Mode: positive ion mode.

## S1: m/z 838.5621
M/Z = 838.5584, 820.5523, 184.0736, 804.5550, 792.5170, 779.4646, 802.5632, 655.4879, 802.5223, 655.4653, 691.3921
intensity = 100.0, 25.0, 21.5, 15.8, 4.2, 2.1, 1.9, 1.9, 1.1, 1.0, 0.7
assignment = C46H81NO10P+ precursor, C46H79NO9P+ loss of H2O, C5H15NO4P+, -, C44H75NO9P+ loss of C2H6O, -, -, C41H68O4P+, -, -, -
Assignment: A weak lead: PC 38:6;O2, C46H80NO10P, [M+H]+. A better scan would help confirm this. tR 262 s.

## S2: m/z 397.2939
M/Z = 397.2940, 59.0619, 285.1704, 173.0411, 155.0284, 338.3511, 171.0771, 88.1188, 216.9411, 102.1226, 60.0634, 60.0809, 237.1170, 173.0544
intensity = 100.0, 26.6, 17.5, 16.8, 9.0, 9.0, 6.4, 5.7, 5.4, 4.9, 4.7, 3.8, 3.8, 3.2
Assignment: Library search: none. Formula: undetermined. Fragments with one fitting formula: 60.0809 C3H10N+. tR 266 s.

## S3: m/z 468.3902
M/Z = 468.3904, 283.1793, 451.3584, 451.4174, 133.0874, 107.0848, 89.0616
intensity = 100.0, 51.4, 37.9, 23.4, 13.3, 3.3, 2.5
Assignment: The ion is C24H54NO7+. A better scan would help confirm this. tR 266 s.

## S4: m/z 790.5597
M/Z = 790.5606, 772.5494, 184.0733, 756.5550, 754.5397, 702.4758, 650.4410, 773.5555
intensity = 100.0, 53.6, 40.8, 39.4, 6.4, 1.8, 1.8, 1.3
assignment = C42H81NO10P+ precursor, C42H79NO9P+ loss of H2O, C5H15NO4P+, -, C42H77NO8P+ loss of 2 H2O, -, -, -
Assignment: Tentative composition C42H81NO10P+. tR 267 s.

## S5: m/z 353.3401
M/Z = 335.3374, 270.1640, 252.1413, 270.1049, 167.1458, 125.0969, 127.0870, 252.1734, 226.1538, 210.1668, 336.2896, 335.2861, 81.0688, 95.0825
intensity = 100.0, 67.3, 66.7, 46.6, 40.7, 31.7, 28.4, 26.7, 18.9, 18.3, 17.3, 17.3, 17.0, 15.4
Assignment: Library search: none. Formula: undetermined. Fragments with one fitting formula: 125.0969 C8H13O+. tR 268 s.

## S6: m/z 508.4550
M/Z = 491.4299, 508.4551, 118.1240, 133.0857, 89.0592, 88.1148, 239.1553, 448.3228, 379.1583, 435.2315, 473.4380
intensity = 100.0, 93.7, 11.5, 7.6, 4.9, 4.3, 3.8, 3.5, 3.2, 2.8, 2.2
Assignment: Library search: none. Tentative formulas, best first: C32H62NOS+, score 0.12. Precursor loses NH3 to 491.4299. tR 269 s.

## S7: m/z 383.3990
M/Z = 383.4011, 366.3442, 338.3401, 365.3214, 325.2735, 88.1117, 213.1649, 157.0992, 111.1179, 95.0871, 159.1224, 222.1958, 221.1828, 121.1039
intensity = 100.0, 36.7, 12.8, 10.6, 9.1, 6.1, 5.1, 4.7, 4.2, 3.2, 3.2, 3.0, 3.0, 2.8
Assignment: Tentative composition C24H51N2O+. A better scan would help confirm this. tR 271 s.

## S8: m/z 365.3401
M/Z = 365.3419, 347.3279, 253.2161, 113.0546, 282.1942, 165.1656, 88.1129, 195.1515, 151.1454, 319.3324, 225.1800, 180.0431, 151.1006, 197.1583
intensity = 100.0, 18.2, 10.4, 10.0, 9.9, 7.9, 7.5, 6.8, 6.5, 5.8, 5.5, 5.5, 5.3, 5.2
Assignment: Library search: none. Formula: undetermined. Fragments with one fitting formula: 88.1129 C5H14N+. tR 274 s.

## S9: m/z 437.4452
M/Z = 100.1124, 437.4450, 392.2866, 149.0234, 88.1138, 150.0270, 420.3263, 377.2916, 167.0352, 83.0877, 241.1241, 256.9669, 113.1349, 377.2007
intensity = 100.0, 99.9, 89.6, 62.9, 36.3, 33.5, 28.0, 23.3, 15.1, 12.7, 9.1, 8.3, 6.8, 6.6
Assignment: Tentative composition C28H57N2O+. A better scan would help confirm this. tR 275 s.

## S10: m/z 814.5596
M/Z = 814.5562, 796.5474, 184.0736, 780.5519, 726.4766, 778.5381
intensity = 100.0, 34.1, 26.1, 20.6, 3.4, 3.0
assignment = C44H81NO10P+ precursor, C44H79NO9P+ loss of H2O, C5H15NO4P+, -, C39H69NO9P+ loss of C5H12O, C44H77NO8P+ loss of 2 H2O
Assignment: Tentative composition C44H81NO10P+. Likely class: Glycerophospholipids. tR 275 s.

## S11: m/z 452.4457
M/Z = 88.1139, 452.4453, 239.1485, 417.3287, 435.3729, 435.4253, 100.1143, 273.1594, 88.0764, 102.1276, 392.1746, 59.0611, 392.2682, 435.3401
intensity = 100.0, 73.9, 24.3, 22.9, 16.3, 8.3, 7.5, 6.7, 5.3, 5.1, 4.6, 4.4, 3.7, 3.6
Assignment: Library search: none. Formula: undetermined. Fragments with one fitting formula: 102.1276 C6H16N+, 88.0764 C4H10NO+. tR 276 s.

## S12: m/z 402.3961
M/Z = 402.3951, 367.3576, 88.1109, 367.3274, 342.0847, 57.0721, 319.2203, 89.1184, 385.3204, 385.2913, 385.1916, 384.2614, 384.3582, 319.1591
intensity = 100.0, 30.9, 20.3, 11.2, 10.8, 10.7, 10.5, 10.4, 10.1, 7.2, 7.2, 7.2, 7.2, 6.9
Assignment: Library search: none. Formula: undetermined. tR 281 s.

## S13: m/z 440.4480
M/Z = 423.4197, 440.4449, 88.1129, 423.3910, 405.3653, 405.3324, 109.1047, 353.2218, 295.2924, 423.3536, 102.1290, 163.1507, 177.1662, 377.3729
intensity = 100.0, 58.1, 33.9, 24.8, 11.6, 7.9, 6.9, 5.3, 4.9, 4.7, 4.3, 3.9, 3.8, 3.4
assignment = C28H55O2+ loss of NH3, C28H58NO2+ precursor, -, -, -, -, -, -, -, -, -, -, -, -
Assignment: Tentative composition C28H58NO2+. A better scan would help confirm this. tR 281 s.

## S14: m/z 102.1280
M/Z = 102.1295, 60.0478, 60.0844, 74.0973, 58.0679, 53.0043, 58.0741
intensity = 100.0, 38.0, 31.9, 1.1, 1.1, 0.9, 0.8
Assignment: Tentative composition C6H16N+. tR 283 s.

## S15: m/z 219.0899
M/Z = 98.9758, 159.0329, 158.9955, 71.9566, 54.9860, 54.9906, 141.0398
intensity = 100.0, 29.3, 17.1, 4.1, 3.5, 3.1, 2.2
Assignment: Reads as metal adduct ion. tR 283 s.

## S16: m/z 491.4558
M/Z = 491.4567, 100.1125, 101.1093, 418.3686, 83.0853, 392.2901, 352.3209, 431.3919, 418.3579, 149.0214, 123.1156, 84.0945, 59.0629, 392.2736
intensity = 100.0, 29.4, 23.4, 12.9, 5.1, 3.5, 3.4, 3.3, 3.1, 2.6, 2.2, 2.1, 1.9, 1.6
assignment = C31H59N2O2+ precursor, C6H14N+, -, C27H48NO2+ loss of C4H11N, C6H11+, -, C22H42NO2+, C29H51O2+ loss of C2H8N2, -, -, -, -, -, -
Assignment: [M+H]+ of C31H58N2O2; a weak lead is CCCCCCCCCCCCCCCCCCC1CC(=O)N(C2CC(C)(C)NC(C)(C)C2)C1=O or something close to it. A better scan would help confirm this. tR 284 s.
Ranked candidates for C31H58N2O2 [M+H]+: CCCCCCCCCCCCCCCCCCC1CC(=O)N(C2CC(C)(C)NC(C)(C)C2)C1=O 0.62; something else 0.38

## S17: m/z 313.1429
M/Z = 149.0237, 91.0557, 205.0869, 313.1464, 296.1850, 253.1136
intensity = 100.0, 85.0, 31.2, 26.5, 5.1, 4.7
assignment = C8H5O3+, -, C12H13O3+, C19H21O4+ precursor, -, -
Assignment: [M+H]+ of C19H20O4; probably Benzyl butyl phthalate, CCCCOC(=O)c1ccccc1C(=O)OCc1ccccc1 or a near isomer. Likely class: Benzene and substituted derivatives. tR 286 s.
Ranked candidates for C19H20O4 [M+H]+: Benzyl butyl phthalate, CCCCOC(=O)c1ccccc1C(=O)OCc1ccccc1 0.45; something else 0.55

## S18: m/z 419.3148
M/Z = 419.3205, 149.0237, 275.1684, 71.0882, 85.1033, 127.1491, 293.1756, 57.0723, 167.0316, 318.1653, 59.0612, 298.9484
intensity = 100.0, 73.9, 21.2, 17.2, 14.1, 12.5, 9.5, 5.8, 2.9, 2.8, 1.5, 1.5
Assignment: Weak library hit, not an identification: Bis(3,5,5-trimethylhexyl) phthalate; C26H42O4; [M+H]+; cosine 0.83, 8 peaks. Tentative formulas, best first: C26H43O4+, score 0.28. Fragments with one fitting formula: 127.1491 C9H19+. tR 286 s.

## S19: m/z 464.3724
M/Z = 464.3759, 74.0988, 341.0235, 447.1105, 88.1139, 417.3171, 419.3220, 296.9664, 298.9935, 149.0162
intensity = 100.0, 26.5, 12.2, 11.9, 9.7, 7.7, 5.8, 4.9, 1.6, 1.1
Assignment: Tentative composition C28H50NO4+. A better scan would help confirm this. tR 287 s.

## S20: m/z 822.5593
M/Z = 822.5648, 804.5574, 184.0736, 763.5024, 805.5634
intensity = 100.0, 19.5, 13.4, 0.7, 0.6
assignment = C46H81NO9P+ precursor, C46H79NO8P+ loss of H2O, C5H15NO4P+, -, -
Assignment: Ion C46H81NO9P+, likely [M+H]+ of C46H80NO9P; structure open. Likely class: Glycerophospholipids. tR 290 s.

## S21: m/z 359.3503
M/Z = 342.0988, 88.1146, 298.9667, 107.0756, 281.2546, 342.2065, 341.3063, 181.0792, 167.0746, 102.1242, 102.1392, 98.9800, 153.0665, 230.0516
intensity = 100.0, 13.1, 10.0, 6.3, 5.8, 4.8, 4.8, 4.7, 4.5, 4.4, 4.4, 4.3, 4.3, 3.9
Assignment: Tentative composition C22H47O3+. Another ion of the same compound would help confirm this. tR 291 s.

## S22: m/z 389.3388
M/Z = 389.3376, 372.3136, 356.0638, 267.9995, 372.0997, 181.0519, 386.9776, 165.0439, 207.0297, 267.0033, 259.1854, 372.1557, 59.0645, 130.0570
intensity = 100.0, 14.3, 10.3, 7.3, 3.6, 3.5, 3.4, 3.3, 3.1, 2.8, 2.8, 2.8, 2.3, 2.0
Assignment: The ion is C24H46NaO2+. Another ion of the same compound would help confirm this. tR 292 s.

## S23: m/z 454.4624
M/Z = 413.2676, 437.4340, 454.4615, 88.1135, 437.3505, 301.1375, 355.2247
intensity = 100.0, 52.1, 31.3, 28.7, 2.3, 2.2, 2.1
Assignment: Tentative composition C29H60NO2+. tR 294 s.

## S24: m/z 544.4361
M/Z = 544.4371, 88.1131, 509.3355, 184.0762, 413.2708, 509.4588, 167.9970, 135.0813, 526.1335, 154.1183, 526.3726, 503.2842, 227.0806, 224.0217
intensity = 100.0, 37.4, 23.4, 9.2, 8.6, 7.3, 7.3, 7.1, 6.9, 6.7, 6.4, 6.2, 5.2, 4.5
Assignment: Tentative composition C34H58NO4+. tR 297 s.

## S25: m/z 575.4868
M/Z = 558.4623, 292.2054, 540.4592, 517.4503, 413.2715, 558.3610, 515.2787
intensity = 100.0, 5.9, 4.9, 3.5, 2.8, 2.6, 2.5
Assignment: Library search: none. Tentative formulas, best first: C34H63N4O3+, score 0.45; C32H64N4NaO3+, score 0.12. Precursor loses NH3 to 558.4623. tR 297 s.

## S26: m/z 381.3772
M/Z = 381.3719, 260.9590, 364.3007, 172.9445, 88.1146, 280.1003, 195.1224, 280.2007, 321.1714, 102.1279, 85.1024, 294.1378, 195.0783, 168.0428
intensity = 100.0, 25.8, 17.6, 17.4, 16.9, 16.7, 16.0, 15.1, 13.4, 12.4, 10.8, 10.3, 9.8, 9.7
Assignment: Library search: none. Formula: undetermined. Fragments with one fitting formula: 102.1279 C6H16N+, 85.1024 C6H13+. tR 300 s.

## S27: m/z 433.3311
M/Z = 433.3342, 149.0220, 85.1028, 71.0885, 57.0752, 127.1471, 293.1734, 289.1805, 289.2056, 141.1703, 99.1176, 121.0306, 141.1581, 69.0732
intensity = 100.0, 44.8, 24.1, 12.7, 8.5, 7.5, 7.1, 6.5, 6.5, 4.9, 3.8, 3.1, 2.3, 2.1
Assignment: The ion is C27H45O4+. A better scan would help confirm this. tR 302 s.

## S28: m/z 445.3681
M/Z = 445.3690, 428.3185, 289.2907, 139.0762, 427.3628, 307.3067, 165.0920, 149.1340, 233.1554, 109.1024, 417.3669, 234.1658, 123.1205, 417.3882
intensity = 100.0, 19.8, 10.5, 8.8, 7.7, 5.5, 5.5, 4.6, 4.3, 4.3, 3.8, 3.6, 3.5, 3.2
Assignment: Tentative composition C29H49O3+. tR 302 s.

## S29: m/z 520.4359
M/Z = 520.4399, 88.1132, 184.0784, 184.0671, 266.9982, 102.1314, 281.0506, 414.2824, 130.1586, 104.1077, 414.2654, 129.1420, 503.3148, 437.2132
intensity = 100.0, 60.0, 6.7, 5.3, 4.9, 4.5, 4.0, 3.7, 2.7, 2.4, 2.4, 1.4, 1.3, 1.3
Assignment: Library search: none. Tentative formulas, best first: C32H58NO4+, score 0.38. Fragments with one fitting formula: 88.1132 C5H14N+. tR 302 s.

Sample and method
Source: Mus musculus
Study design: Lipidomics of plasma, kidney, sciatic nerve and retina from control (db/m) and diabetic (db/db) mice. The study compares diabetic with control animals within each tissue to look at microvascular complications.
Sample metadata: enos background: +/+; material: plasma; health: diabetic; genotype: db/db
Project: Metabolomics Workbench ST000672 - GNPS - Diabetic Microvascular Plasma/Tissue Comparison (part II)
